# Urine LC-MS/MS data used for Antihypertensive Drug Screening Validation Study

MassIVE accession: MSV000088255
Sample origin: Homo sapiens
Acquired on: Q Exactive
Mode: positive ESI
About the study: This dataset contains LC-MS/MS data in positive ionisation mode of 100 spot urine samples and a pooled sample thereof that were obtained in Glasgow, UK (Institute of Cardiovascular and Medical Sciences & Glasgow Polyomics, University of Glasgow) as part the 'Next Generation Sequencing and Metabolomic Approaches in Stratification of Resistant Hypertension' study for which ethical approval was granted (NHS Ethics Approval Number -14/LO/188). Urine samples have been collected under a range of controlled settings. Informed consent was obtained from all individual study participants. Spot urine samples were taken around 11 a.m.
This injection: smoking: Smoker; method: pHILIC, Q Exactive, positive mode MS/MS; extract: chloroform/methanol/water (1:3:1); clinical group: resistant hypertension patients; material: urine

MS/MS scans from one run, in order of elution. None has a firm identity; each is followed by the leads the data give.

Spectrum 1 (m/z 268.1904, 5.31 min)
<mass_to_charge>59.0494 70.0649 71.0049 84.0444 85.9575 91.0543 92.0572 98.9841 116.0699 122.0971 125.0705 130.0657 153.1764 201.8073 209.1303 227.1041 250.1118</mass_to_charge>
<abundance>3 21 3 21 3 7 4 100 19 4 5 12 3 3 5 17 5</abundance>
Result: By mass alone: 91.0543 C7H7+, 84.0444 C4H6NO+, 70.0649 C4H8N+. Often a marker: 84.0444 (glutamate or glutamine fragment), 70.0649 (proline immonium); isomers are possible.

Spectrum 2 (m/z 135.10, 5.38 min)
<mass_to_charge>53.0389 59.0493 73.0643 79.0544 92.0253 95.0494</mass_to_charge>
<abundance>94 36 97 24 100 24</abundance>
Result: By mass alone: 73.0643 C4H9O+, 59.0493 C3H7O+.

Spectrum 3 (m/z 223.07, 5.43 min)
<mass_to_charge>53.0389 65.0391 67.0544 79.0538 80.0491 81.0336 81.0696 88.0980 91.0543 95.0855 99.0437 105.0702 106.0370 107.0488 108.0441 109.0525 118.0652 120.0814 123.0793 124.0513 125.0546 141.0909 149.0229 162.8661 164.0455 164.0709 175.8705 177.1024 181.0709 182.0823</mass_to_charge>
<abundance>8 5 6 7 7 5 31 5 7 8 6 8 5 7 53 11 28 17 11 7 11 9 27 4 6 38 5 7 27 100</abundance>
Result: By mass alone: 149.0229 C8H5O3+, 118.0652 C8H8N+, 108.0441 C6H6NO+, 107.0488 C7H7O+, 99.0437 C5H7O2+, 91.0543 C7H7+, 81.0696 C6H9+, 80.0491 C5H6N+, 79.0538 C6H7+, 67.0544 C5H7+, 53.0389 C4H5+. Often a marker: 149.0229 (phthalate); isomers are possible.

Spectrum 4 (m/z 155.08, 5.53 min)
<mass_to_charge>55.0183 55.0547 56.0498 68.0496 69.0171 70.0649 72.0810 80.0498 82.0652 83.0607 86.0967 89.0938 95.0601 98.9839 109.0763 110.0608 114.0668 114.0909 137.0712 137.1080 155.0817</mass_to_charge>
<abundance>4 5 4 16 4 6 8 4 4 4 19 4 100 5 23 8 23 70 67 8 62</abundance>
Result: By mass alone: 137.0712 C7H9N2O+, 109.0763 C6H9N2+, 95.0601 C5H7N2+, 86.0967 C5H12N+, 72.0810 C4H10N+, 70.0649 C4H8N+, 68.0496 C4H6N+. Often a marker: 86.0967 (leucine or isoleucine immonium); isomers are possible.

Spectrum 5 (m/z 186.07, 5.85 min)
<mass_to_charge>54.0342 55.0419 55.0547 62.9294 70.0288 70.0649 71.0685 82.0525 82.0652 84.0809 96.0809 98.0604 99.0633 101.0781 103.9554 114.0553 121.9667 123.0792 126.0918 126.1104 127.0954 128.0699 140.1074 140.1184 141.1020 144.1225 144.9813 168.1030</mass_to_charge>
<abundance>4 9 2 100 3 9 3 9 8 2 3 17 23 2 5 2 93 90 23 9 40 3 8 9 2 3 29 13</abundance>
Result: By mass alone: 126.0918 C7H12NO+, 98.0604 C5H8NO+, 82.0652 C5H8N+, 70.0649 C4H8N+.

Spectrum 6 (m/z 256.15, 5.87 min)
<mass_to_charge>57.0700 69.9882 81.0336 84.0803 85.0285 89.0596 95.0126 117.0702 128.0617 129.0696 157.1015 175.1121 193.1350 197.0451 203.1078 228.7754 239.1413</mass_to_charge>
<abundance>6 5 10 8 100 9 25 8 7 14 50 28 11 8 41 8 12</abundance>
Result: By mass alone: 89.0596 C4H9O2+.

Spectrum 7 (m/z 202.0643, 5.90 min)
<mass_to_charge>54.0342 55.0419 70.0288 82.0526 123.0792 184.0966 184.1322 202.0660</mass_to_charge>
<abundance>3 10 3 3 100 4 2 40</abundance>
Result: Unknown.

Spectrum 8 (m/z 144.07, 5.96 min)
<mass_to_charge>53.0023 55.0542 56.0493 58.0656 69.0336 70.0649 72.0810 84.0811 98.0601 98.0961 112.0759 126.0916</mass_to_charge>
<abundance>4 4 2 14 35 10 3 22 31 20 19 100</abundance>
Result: By mass alone: 98.0961 C6H12N+, 84.0811 C5H10N+, 70.0649 C4H8N+. Often a marker: 84.0811 (lysine or pipecolate immonium); isomers are possible.
